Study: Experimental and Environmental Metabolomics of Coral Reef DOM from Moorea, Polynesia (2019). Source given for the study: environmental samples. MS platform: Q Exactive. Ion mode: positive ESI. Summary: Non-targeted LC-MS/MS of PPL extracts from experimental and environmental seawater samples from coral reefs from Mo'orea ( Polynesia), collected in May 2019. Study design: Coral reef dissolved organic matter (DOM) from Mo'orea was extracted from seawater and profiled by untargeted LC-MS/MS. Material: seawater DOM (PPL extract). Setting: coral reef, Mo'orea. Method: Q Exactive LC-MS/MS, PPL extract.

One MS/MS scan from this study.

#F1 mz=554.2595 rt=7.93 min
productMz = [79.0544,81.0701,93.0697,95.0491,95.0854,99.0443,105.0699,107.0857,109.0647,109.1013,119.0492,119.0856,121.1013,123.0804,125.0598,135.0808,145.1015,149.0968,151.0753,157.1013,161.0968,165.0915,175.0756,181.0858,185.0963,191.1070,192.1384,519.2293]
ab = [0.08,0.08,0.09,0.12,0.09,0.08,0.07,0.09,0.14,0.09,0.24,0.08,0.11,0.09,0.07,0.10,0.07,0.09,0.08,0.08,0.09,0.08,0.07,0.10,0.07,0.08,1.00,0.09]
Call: Ion formula probably C27H40NO11+.
Assigned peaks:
192.1384 = C12H18NO+
191.1070 = C12H15O2+
185.0963 = C13H13O+
181.0858 = C10H13O3+
175.0756 = C11H11O2+
165.0915 = C10H13O2+
161.0968 = C11H13O+
157.1013 = C12H13+
151.0753 = C9H11O2+
149.0968 = C10H13O+
145.1015 = C11H13+
135.0808 = C9H11O+
125.0598 = C7H9O2+
123.0804 = C8H11O+
121.1013 = C9H13+
119.0856 = C9H11+
119.0492 = C8H7O+
109.1013 = C8H13+
109.0647 = C7H9O+
107.0857 = C8H11+
105.0699 = C8H9+
99.0443 = C5H7O2+
95.0854 = C7H11+
95.0491 = C6H7O+
93.0697 = C7H9+
81.0701 = C6H9+
79.0544 = C6H7+
